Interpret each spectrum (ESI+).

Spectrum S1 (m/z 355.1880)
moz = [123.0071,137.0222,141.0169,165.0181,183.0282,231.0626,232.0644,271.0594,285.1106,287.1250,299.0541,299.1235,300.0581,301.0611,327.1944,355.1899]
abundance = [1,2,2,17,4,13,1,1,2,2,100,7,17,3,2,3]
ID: Ion formula C20H28NaO4+; adduct and structure open. Another ion of the same compound would help confirm this. Much of the strong signal is not assigned to this ion. Elutes at 6.0 min.

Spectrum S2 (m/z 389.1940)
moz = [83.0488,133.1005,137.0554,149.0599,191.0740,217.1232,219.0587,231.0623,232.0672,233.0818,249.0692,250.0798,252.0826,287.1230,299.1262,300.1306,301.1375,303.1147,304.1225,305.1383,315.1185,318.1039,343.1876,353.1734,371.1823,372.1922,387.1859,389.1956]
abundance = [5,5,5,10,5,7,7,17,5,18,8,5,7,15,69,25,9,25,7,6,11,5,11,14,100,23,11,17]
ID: C20H30NaO6+; most likely C20H30O6 as [M+Na]+. No structure assigned. Another ion of the same compound would help confirm this. Estimated probability 0.72. Elutes at 5.7 min.
Fragment ions: m/z 83.0488 C5H7O+; m/z 133.1005 C10H13+; m/z 137.0554 C6H10NaO2+; m/z 149.0599 C9H9O2+; m/z 231.0623 C11H12NaO4+; m/z 287.1230 C15H20NaO4+; m/z 301.1375 C16H22NaO4+; m/z 305.1383 C17H21O5+; m/z 315.1185 C16H20NaO5+; m/z 343.1876 C19H28NaO4+; m/z 371.1823 C20H28NaO5+; m/z 389.1956 C20H30NaO6+ (precursor)

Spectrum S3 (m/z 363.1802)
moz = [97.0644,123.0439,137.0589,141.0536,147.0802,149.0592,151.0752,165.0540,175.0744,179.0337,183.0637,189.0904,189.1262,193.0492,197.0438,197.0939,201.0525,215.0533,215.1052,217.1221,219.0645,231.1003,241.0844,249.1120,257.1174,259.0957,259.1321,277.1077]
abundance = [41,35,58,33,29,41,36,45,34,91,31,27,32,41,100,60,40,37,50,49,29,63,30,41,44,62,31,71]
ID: C20H27O6+; most likely C20H26O6 as [M+H]+. No structure assigned. Estimated probability 0.74. Elutes at 5.9 min.
Fragment ions: m/z 97.0644 C6H9O+; m/z 123.0439 C7H7O2+; m/z 137.0589 C8H9O2+; m/z 141.0536 C7H9O3+; m/z 147.0802 C10H11O+; m/z 149.0592 C9H9O2+; m/z 151.0752 C9H11O2+; m/z 165.0540 C9H9O3+; m/z 175.0744 C11H11O2+; m/z 179.0337 C9H7O4+; m/z 183.0637 C9H11O4+; m/z 189.0904 C12H13O2+; m/z 189.1262 C13H17O+; m/z 193.0492 C10H9O4+; m/z 197.0438 C9H9O5+; m/z 197.0939 C14H13O+; m/z 201.0525 C12H9O3+; m/z 215.0533 C9H11O6+; m/z 215.1052 C14H15O2+; m/z 217.1221 C14H17O2+; m/z 219.0645 C12H11O4+; m/z 231.1003 C14H15O3+; m/z 249.1120 C14H17O4+; m/z 257.1174 C16H17O3+; m/z 259.0957 C15H15O4+; m/z 259.1321 C16H19O3+; m/z 277.1077 C15H17O5+

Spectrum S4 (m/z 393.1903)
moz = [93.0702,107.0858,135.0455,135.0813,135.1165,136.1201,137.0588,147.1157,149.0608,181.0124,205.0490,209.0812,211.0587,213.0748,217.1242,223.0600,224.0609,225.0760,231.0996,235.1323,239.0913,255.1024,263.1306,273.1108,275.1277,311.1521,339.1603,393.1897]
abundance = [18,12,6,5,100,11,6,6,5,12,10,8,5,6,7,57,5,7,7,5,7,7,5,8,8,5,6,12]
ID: Tentative composition C21H29O7+. Estimated probability 0.76. Elutes at 5.3 min.
Fragment ions: m/z 93.0702 C7H9+; m/z 107.0858 C8H11+; m/z 135.1165 C10H15+; m/z 137.0588 C8H9O2+; m/z 147.1157 C11H15+; m/z 181.0124 C8H5O5+; m/z 205.0490 C11H9O4+; m/z 209.0812 C11H13O4+; m/z 211.0587 C10H11O5+; m/z 213.0748 C10H13O5+; m/z 223.0600 C11H11O5+; m/z 225.0760 C11H13O5+; m/z 231.0996 C14H15O3+; m/z 235.1323 C14H19O3+; m/z 239.0913 C12H15O5+; m/z 273.1108 C16H17O4+; m/z 275.1277 C16H19O4+; m/z 339.1603 C21H23O4+; m/z 393.1897 C21H29O7+ (precursor)

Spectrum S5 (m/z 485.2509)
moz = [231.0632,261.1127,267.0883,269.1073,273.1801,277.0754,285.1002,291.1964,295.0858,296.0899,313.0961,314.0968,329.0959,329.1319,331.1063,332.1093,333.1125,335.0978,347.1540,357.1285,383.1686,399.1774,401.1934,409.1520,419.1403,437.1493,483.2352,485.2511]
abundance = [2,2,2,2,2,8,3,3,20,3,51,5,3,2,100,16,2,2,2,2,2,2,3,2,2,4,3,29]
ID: Tentative composition C26H38NaO7+. Another ion of the same compound would help confirm this. Much of the strong signal is not assigned to this ion. Elutes at 5.9 min.

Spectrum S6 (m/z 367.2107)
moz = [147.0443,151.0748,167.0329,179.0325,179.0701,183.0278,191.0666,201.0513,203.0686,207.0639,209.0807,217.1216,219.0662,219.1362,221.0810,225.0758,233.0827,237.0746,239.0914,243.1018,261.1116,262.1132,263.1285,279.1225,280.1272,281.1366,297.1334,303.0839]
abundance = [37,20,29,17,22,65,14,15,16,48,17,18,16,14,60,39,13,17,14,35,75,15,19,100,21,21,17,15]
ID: C20H31O6+; most likely C20H30O6 as [M+H]+. No structure assigned. Estimated probability 0.76. Elutes at 5.6 min.
Fragment ions: m/z 147.0443 C9H7O2+; m/z 151.0748 C9H11O2+; m/z 167.0329 C8H7O4+; m/z 179.0325 C9H7O4+; m/z 179.0701 C10H11O3+; m/z 183.0278 C8H7O5+; m/z 207.0639 C11H11O4+; m/z 209.0807 C11H13O4+; m/z 217.1216 C14H17O2+; m/z 219.1362 C14H19O2+; m/z 221.0810 C12H13O4+; m/z 225.0758 C11H13O5+; m/z 237.0746 C12H13O5+; m/z 239.0914 C12H15O5+; m/z 263.1285 C15H19O4+; m/z 279.1225 C15H19O5+; m/z 281.1366 C15H21O5+; m/z 297.1334 C15H21O6+

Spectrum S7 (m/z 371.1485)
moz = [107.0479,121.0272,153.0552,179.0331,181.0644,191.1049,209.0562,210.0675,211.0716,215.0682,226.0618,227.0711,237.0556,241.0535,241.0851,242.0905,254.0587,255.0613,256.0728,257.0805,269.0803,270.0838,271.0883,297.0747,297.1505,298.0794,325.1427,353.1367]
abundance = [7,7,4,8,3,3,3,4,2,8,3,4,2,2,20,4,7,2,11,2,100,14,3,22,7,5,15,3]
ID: Tentative composition C21H23O6+. Estimated probability 0.51. Elutes at 5.1 min.
Fragment ions: m/z 107.0479 C7H7O+; m/z 121.0272 C7H5O2+; m/z 179.0331 C9H7O4+; m/z 215.0682 C13H11O3+; m/z 227.0711 C14H11O3+; m/z 241.0851 C15H13O3+; m/z 269.0803 C16H13O4+; m/z 297.0747 C17H13O5+; m/z 325.1427 C20H21O4+

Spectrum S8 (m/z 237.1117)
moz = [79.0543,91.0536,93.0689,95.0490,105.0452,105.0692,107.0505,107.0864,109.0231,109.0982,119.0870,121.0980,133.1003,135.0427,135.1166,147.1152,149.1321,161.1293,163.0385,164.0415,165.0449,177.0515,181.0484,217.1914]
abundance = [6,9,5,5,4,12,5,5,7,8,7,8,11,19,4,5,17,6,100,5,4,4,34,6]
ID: C13H17O4+; most likely C13H16O4 as [M+H]+. No structure assigned. Estimated probability 0.86. Elutes at 5.3 min.
Fragment ions: m/z 79.0543 C6H7+; m/z 91.0536 C7H7+; m/z 93.0689 C7H9+; m/z 95.0490 C6H7O+; m/z 105.0692 C8H9+; m/z 107.0864 C8H11+; m/z 133.1003 C10H13+; m/z 135.0427 C8H7O2+; m/z 147.1152 C11H15+; m/z 149.1321 C11H17+; m/z 163.0385 C9H7O3+; m/z 181.0484 C9H9O4+

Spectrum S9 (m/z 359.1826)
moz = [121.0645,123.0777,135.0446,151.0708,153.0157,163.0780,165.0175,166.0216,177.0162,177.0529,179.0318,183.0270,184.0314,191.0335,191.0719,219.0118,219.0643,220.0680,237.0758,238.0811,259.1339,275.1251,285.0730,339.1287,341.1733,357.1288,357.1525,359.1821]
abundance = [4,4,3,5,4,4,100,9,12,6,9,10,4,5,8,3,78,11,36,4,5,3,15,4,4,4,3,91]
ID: No confident formula. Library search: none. Elutes at 5.3 min.

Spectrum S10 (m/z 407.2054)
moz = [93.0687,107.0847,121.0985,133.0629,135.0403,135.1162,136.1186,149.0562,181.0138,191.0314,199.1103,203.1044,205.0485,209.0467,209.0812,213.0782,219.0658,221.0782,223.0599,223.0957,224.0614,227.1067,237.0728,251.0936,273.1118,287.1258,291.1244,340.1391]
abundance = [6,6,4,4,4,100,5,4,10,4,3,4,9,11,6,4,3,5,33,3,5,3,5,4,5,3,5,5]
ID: Tentative composition C22H31O7+. Estimated probability 0.57. Elutes at 6.0 min.
Fragment ions: m/z 93.0687 C7H9+; m/z 107.0847 C8H11+; m/z 135.1162 C10H15+; m/z 181.0138 C8H5O5+; m/z 191.0314 C10H7O4+; m/z 205.0485 C11H9O4+; m/z 209.0812 C11H13O4+; m/z 221.0782 C12H13O4+; m/z 223.0599 C11H11O5+; m/z 237.0728 C12H13O5+; m/z 273.1118 C16H17O4+

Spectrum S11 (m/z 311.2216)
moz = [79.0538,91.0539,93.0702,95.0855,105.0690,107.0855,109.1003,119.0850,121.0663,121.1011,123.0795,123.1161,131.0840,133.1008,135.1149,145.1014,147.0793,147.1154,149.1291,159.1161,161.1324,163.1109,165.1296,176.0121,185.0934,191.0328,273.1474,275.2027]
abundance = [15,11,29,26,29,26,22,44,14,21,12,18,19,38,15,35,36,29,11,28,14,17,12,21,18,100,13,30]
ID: Ion formula C18H31O4+; adduct and structure open. Estimated probability 0.98. Elutes at 5.0 min.
Fragment ions: m/z 79.0538 C6H7+; m/z 91.0539 C7H7+; m/z 93.0702 C7H9+; m/z 95.0855 C7H11+; m/z 105.0690 C8H9+; m/z 107.0855 C8H11+; m/z 109.1003 C8H13+; m/z 119.0850 C9H11+; m/z 121.1011 C9H13+; m/z 123.0795 C8H11O+; m/z 123.1161 C9H15+; m/z 131.0840 C10H11+; m/z 133.1008 C10H13+; m/z 135.1149 C10H15+; m/z 145.1014 C11H13+; m/z 147.0793 C10H11O+; m/z 147.1154 C11H15+; m/z 159.1161 C12H15+; m/z 161.1324 C12H17+; m/z 163.1109 C11H15O+

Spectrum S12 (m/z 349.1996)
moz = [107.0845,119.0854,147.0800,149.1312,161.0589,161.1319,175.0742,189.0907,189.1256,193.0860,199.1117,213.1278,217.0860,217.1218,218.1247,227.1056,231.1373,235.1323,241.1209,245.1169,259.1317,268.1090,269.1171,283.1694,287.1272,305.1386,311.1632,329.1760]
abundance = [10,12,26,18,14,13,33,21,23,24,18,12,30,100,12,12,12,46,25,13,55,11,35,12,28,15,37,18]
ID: C20H29O5+; most likely C20H28O5 as [M+H]+. No structure assigned. Estimated probability 0.82. Elutes at 5.4 min.
Fragment ions: m/z 107.0845 C8H11+; m/z 119.0854 C9H11+; m/z 147.0800 C10H11O+; m/z 149.1312 C11H17+; m/z 161.0589 C10H9O2+; m/z 161.1319 C12H17+; m/z 175.0742 C11H11O2+; m/z 189.0907 C12H13O2+; m/z 189.1256 C13H17O+; m/z 193.0860 C11H13O3+; m/z 199.1117 C14H15O+; m/z 213.1278 C15H17O+; m/z 217.0860 C13H13O3+; m/z 217.1218 C14H17O2+; m/z 231.1373 C15H19O2+; m/z 235.1323 C14H19O3+; m/z 245.1169 C15H17O3+; m/z 259.1317 C16H19O3+; m/z 269.1171 C17H17O3+; m/z 283.1694 C19H23O2+; m/z 287.1272 C17H19O4+; m/z 305.1386 C17H21O5+

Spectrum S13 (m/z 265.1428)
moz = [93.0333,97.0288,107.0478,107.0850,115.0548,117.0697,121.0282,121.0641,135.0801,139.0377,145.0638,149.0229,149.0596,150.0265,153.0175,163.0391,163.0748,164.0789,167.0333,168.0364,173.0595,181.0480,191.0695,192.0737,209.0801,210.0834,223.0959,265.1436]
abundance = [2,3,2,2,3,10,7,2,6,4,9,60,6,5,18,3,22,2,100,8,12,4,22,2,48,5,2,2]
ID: C15H21O4+; most likely C15H20O4 as [M+H]+. No structure assigned. Estimated probability 0.83. Elutes at 5.9 min.
Fragment ions: m/z 117.0697 C9H9+; m/z 121.0282 C7H5O2+; m/z 135.0801 C9H11O+; m/z 139.0377 C7H7O3+; m/z 145.0638 C10H9O+; m/z 149.0229 C8H5O3+; m/z 149.0596 C9H9O2+; m/z 153.0175 C7H5O4+; m/z 163.0748 C10H11O2+; m/z 167.0333 C8H7O4+; m/z 191.0695 C11H11O3+; m/z 209.0801 C11H13O4+; m/z 265.1436 C15H21O4+ (precursor)
Chance of each structure for C15H20O4 [M+H]+: CC(C)=CCc1c(O)cc(O)c(C(=O)C(C)C)c1O, p=0.33; CC(C)=CCC1=C(O)C(=O)C(C(=O)CC(C)C)=C1O, p=0.07; not listed, p=0.60

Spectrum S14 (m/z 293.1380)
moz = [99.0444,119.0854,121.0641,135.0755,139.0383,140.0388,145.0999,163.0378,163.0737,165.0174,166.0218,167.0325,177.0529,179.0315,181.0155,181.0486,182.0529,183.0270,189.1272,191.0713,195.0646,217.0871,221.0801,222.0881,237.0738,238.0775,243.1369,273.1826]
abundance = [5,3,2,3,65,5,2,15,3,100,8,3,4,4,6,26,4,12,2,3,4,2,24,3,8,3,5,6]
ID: Ranked ion formulas (unconfirmed): C16H21O5+ 0.78. The first would be C16H20O5 as [M+H]+. Assuming C16H21O5+: peaks explained: 237.0738 C12H13O5+, 221.0801 C12H13O4+, 195.0646 C10H11O4+, 183.0270 C8H7O5+, 181.0486 C9H9O4+, 177.0529 C10H9O3+, 165.0174 C8H5O4+, 163.0378 C9H7O3+, 139.0383 C7H7O3+, 99.0444 C5H7O2+. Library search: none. Elutes at 5.9 min.

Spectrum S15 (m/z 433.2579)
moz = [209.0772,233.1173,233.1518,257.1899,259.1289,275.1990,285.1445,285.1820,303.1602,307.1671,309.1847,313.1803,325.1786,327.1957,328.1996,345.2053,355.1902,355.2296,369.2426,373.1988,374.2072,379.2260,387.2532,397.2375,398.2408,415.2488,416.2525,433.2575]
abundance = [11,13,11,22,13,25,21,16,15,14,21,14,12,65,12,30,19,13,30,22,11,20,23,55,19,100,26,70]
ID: C25H37O6+; most likely C25H36O6 as [M+H]+. No structure assigned. Estimated probability 0.88. Elutes at 5.6 min.
Fragment ions: m/z 233.1173 C14H17O3+; m/z 233.1518 C15H21O2+; m/z 257.1899 C18H25O+; m/z 275.1990 C18H27O2+; m/z 285.1820 C19H25O2+; m/z 303.1602 C18H23O4+; m/z 313.1803 C20H25O3+; m/z 327.1957 C21H27O3+; m/z 345.2053 C21H29O4+; m/z 355.1902 C22H27O4+; m/z 369.2426 C24H33O3+; m/z 373.1988 C22H29O5+; m/z 379.2260 C25H31O3+; m/z 387.2532 C24H35O4+; m/z 397.2375 C25H33O4+; m/z 415.2488 C25H35O5+; m/z 433.2575 C25H37O6+ (precursor)

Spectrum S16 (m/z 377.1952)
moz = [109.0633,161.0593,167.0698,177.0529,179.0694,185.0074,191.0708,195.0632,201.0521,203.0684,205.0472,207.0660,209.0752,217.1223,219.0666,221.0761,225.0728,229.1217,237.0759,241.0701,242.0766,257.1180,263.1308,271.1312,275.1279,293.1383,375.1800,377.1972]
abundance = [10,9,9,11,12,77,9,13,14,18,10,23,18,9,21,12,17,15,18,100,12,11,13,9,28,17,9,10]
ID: Tentative composition C21H29O6+. Estimated probability 0.68. Elutes at 5.5 min.
Fragment ions: m/z 109.0633 C7H9O+; m/z 161.0593 C10H9O2+; m/z 167.0698 C9H11O3+; m/z 177.0529 C10H9O3+; m/z 179.0694 C10H11O3+; m/z 185.0074 C7H5O6+; m/z 191.0708 C11H11O3+; m/z 195.0632 C10H11O4+; m/z 201.0521 C12H9O3+; m/z 203.0684 C12H11O3+; m/z 205.0472 C11H9O4+; m/z 207.0660 C11H11O4+; m/z 217.1223 C14H17O2+; m/z 225.0728 C11H13O5+; m/z 229.1217 C15H17O2+; m/z 237.0759 C12H13O5+; m/z 241.0701 C11H13O6+; m/z 257.1180 C16H17O3+; m/z 271.1312 C17H19O3+; m/z 275.1279 C16H19O4+; m/z 293.1383 C16H21O5+; m/z 377.1972 C21H29O6+ (precursor)
Chance of each structure for C21H28O6 [M+H]+: CCCCOC(=O)CCC(C)=CCc1c(O)c2c(c(C)c1OC)COC2=O, p=0.10; COc1c(C)c2c(c(O)c1CC=C(C)CCC(=O)OCC(C)C)C(=O)OC2, p=0.05; COc1c(C)c2c(c(O)c1CC=C(C)CCC(=O)OC(C)(C)C)C(=O)OC2, p=0.05; not listed, p=0.80

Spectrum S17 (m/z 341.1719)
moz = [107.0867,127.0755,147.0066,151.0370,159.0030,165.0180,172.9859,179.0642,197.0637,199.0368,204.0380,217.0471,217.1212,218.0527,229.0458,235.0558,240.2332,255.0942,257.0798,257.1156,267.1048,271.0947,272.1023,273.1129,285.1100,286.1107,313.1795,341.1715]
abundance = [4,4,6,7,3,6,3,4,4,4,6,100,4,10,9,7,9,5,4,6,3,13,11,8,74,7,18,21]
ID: C19H26NaO4+; most likely C19H26O4 as [M+Na]+. No structure assigned. Another ion of the same compound would help confirm this. Estimated probability 0.88. Elutes at 5.7 min.
Fragment ions: m/z 165.0180 C8H5O4+; m/z 199.0368 C10H8NaO3+; m/z 217.1212 C14H17O2+; m/z 229.0458 C11H10NaO4+; m/z 271.0947 C14H16NaO4+; m/z 285.1100 C15H18NaO4+; m/z 341.1715 C19H26NaO4+ (precursor)

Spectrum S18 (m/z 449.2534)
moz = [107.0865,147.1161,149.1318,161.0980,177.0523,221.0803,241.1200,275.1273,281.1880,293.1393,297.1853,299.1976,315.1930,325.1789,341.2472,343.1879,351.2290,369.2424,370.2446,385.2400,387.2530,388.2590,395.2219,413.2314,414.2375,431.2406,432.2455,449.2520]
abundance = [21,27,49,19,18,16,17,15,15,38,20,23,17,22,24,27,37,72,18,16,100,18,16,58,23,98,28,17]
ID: C25H37O7+; most likely C25H36O7 as [M+H]+. No structure assigned. Estimated probability 0.70. Elutes at 5.5 min.
Fragment ions: m/z 147.1161 C11H15+; m/z 149.1318 C11H17+; m/z 177.0523 C10H9O3+; m/z 221.0803 C12H13O4+; m/z 241.1200 C16H17O2+; m/z 275.1273 C16H19O4+; m/z 281.1880 C20H25O+; m/z 293.1393 C16H21O5+; m/z 297.1853 C20H25O2+; m/z 299.1976 C20H27O2+; m/z 315.1930 C20H27O3+; m/z 341.2472 C23H33O2+; m/z 343.1879 C21H27O4+; m/z 351.2290 C24H31O2+; m/z 369.2424 C24H33O3+; m/z 387.2530 C24H35O4+; m/z 395.2219 C25H31O4+; m/z 413.2314 C25H33O5+; m/z 431.2406 C25H35O6+; m/z 449.2520 C25H37O7+ (precursor)

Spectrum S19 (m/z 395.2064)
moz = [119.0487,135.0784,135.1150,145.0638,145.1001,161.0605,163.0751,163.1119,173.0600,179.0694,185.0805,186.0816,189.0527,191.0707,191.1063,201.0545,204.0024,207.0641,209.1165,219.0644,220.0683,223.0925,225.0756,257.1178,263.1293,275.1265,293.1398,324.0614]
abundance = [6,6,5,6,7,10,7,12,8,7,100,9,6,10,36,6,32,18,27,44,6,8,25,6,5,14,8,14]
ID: C21H31O7+; most likely C21H30O7 as [M+H]+. No structure assigned. This scan alone may not settle the call. Estimated probability 0.90. Elutes at 5.6 min.
Fragment ions: m/z 119.0487 C8H7O+; m/z 135.1150 C10H15+; m/z 145.0638 C10H9O+; m/z 145.1001 C11H13+; m/z 163.0751 C10H11O2+; m/z 163.1119 C11H15O+; m/z 173.0600 C11H9O2+; m/z 179.0694 C10H11O3+; m/z 185.0805 C9H13O4+; m/z 189.0527 C11H9O3+; m/z 191.0707 C11H11O3+; m/z 191.1063 C12H15O2+; m/z 201.0545 C12H9O3+; m/z 207.0641 C11H11O4+; m/z 209.1165 C12H17O3+; m/z 219.0644 C12H11O4+; m/z 225.0756 C11H13O5+; m/z 275.1265 C16H19O4+

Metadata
Source given for the study: food metagenome
MS platform: maXis
Sample: food category: food_source_plant; method: C18 reverse phase UHPLC, ESI positive, Bruker maXis impact HD; material: Grain_mixtures_zoo_foods_other_plant; setting: solid material, frozen; extract: ethanol-water (19:1)
Study: GFOP - Food - Beverage - Data set 1
